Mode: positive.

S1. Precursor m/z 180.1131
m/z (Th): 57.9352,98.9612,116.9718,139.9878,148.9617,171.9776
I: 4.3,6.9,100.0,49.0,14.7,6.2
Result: Reads as inorganic or metal-containing ion. Confidence 0.80. Elutes at 11.7 min.

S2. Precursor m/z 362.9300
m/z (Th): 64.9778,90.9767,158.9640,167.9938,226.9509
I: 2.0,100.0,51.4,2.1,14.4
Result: Probably not a sample metabolite as such: salt cluster ion, C2H9O10SNa6+. Confidence 0.97. Elutes at 11.7 min.

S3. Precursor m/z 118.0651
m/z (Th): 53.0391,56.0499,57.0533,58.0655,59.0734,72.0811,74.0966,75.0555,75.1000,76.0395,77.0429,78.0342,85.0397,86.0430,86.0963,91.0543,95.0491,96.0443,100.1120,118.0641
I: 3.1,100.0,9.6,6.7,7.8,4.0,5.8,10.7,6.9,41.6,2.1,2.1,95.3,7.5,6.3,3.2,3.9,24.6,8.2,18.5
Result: Best ion formula, uncertain: C8H8N+. Elutes at 11.8 min.

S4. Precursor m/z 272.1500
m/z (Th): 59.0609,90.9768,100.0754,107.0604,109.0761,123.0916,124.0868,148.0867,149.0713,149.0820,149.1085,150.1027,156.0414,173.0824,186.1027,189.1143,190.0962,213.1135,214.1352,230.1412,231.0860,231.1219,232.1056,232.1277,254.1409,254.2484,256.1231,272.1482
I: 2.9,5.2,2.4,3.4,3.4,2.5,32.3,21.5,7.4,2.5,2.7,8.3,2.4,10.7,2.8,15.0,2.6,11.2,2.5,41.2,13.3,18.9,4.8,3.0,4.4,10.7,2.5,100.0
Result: No confident formula. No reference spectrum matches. Elutes at 11.8 min.

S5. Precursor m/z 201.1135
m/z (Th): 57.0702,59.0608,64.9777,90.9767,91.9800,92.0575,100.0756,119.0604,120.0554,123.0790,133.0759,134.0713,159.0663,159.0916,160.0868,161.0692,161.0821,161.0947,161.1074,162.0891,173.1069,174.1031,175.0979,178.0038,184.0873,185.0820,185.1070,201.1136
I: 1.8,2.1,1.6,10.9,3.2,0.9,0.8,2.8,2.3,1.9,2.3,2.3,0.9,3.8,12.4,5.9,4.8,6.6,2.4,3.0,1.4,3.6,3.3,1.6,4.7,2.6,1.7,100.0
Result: Best ion formula, uncertain: C11H13N4+. The call may need more than this one scan. Confidence 0.70. Elutes at 11.8 min.
Peak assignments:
m/z 57.0702 C4H9+ loss of C7H4N4
m/z 59.0608 C2H7N2+ loss of C9H6N2
m/z 119.0604 C7H7N2+ loss of C4H6N2
m/z 120.0554 C6H6N3+ loss of C5H7N
m/z 123.0790 C6H9N3+•
m/z 133.0759 C8H9N2+ loss of C3H4N2
m/z 134.0713 C7H8N3+ loss of C4H5N
m/z 159.0663 C8H7N4+ loss of C3H6
m/z 159.0916 C10H11N2+ loss of CH2N2
m/z 160.0868 C9H10N3+ loss of C2H3N
m/z 161.0821 C8H9N4+ loss of C3H4
m/z 161.0947 C9H11N3+•
m/z 161.1074 C10H13N2+ loss of CN2
m/z 162.0891 C8H10N4+•
m/z 174.1031 C10H12N3+ loss of HCN
m/z 175.0979 C9H11N4+ loss of C2H2
m/z 184.0873 C11H10N3+ loss of NH3
m/z 185.0820 C10H9N4+ loss of CH4
m/z 201.1136 C11H13N4+ (precursor)

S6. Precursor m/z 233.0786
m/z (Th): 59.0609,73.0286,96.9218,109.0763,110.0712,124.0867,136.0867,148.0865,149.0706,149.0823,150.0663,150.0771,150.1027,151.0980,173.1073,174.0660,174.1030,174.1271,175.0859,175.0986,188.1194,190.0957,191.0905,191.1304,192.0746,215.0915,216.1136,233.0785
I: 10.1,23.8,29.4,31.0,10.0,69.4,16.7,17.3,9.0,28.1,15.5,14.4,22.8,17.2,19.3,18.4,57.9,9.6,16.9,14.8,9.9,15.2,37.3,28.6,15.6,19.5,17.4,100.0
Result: No confident formula. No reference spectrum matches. Elutes at 11.8 min.

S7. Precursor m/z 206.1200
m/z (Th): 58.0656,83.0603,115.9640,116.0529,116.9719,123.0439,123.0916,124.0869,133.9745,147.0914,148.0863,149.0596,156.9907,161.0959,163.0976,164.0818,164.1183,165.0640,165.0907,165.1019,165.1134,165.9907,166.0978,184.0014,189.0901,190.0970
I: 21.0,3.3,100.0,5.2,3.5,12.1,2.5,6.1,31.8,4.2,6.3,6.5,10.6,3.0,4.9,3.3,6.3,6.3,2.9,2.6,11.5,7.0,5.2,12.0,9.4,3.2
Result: No confident formula. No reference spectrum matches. Elutes at 11.7 min.

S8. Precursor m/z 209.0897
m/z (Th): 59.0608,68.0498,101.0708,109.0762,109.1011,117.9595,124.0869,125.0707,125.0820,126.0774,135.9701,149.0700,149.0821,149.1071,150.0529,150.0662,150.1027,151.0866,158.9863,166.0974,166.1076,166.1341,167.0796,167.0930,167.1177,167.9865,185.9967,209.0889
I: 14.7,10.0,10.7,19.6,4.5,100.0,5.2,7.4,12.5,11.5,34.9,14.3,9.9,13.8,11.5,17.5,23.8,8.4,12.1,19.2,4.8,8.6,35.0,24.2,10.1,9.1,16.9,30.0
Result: Composition C8H14N2NaO3+; not identified further. This ion alone may not settle the call. Elutes at 11.8 min.

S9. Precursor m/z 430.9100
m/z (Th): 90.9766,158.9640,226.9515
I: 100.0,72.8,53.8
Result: Reads as inorganic or metal-containing ion. Confidence 0.80. Elutes at 11.7 min.

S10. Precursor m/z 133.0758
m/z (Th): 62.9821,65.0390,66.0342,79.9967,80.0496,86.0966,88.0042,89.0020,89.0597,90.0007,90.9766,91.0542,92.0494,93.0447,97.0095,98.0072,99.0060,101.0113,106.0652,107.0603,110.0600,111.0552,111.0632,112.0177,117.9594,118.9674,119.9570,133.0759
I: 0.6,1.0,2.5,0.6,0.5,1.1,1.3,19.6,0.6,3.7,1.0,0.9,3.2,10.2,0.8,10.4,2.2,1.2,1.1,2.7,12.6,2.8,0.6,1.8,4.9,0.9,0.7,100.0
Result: No confident formula. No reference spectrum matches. Elutes at 11.8 min.

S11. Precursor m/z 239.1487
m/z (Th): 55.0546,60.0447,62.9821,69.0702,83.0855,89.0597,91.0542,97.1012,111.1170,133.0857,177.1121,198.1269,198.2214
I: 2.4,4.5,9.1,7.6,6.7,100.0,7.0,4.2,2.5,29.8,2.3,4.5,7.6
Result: [M+H]+ of C10H22O6, probably pentaethylene glycol, OCCOCCOCCOCCOCCO. Confidence 0.72. Elutes at 11.7 min.
Structure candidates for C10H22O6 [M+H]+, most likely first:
72% pentaethylene glycol, OCCOCCOCCOCCOCCO
28% other
Peak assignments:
m/z 69.0702 C5H9+ loss of C5H14O6
m/z 83.0855 C6H11+ loss of C4H12O6
m/z 89.0597 C4H9O2+ (*CCOCCO)
m/z 91.0542 C7H7+ loss of C3H16O6
m/z 97.1012 C7H13+ loss of C3H10O6
m/z 133.0857 C6H13O3+ (*CCOCCOCCO)

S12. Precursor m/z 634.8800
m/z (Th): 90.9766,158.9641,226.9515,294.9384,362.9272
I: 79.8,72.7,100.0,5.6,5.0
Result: Reads as inorganic or metal-containing ion. Confidence 0.80. Elutes at 11.8 min.

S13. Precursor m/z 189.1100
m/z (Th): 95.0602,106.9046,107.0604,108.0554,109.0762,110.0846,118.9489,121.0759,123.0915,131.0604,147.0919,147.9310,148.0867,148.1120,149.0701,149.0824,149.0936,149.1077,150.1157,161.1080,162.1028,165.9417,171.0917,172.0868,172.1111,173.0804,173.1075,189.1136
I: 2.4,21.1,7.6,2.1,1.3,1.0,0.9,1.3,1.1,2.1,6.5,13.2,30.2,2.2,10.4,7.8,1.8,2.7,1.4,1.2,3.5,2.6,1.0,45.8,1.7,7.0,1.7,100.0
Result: No confident formula. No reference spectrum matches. Elutes at 11.7 min.

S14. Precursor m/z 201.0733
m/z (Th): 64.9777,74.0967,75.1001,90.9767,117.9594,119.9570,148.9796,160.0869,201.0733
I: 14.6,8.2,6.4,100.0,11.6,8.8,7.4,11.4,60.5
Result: No confident formula. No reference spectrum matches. Elutes at 11.7 min.

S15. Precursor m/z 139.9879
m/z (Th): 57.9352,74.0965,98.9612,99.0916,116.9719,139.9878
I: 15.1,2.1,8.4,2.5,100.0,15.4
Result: Probably not a sample metabolite as such: nickel adduct ion, NiC4H6N2+. Confidence 0.60. Elutes at 11.7 min.

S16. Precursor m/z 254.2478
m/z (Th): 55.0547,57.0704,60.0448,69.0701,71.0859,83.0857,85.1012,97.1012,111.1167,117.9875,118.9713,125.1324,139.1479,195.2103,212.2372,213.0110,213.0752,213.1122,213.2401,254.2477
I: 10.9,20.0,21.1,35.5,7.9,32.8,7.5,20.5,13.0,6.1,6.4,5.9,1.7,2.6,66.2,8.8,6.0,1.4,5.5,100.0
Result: Ion C16H32NO+, likely [M+H]+ of C16H31NO; structure open. Confidence 0.81. Elutes at 11.8 min.
Peak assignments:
m/z 55.0547 C4H7+ loss of C12H25NO
m/z 57.0704 C4H9+ loss of C12H23NO
m/z 60.0448 C2H6NO+ loss of C14H26
m/z 69.0701 C5H9+ loss of C11H23NO
m/z 71.0859 C5H11+ loss of C11H21NO
m/z 83.0857 C6H11+ loss of C10H21NO
m/z 85.1012 C6H13+ loss of C10H19NO
m/z 97.1012 C7H13+ loss of C9H19NO
m/z 111.1167 C8H15+ loss of C8H17NO
m/z 125.1324 C9H17+ loss of C7H15NO
m/z 212.2372 C14H30N+ loss of C2H2O
m/z 254.2477 C16H32NO+ (precursor)

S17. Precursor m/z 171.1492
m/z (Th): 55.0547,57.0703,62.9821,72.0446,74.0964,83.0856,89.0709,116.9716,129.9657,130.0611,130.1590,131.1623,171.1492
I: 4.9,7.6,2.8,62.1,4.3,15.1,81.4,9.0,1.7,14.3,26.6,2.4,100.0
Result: [M+H]+ of C9H18N2O; best candidate, uncertain: 3-Cyclohexyl-1,1-dimethylurea, CN(C)C(=O)NC1CCCCC1. Confidence 0.54. Elutes at 11.7 min.
Structure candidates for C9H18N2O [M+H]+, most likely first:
54% 3-Cyclohexyl-1,1-dimethylurea, CN(C)C(=O)NC1CCCCC1
46% other
Peak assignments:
m/z 55.0547 C4H7+ loss of C5H12N2O
m/z 57.0703 C4H9+ loss of C5H10N2O
m/z 72.0446 C3H6NO+ loss of C6H13N
m/z 74.0964 C4H12N+ loss of C5H7NO
m/z 83.0856 C6H11+ loss of C3H8N2O
m/z 89.0709 C3H9N2O+ loss of C6H10
m/z 171.1492 C9H19N2O+ (precursor)

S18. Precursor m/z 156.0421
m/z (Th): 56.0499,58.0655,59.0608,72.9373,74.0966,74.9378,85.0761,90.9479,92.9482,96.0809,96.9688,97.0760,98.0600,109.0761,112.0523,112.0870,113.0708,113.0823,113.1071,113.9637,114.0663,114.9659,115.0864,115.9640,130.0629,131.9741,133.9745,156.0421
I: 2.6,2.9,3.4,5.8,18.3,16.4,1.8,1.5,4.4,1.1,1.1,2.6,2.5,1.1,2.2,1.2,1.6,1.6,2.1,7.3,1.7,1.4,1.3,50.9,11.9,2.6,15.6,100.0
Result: Reads as inorganic or metal-containing ion. Confidence 0.80. Elutes at 11.8 min.

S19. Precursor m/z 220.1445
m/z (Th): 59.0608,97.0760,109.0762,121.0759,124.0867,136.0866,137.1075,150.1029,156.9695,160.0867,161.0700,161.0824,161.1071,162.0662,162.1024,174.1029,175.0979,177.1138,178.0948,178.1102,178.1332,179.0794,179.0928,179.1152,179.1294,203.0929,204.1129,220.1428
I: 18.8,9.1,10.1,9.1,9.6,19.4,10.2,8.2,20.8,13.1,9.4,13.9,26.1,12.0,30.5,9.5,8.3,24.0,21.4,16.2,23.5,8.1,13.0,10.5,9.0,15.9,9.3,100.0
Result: Losses from the precursor: C2H2O to 178.1332, C2H6O to 174.1029, C3H9N to 161.0700. No confident formula. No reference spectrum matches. Elutes at 11.8 min.

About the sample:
MS platform: Q Exactive
This injection: method: C18 RP-UHPLC positive, Q Exactive; run type: blank
Data set: cheese cultures - Jan 2018
Keywords: cheese, bacteria, fungi, untargeted
Repository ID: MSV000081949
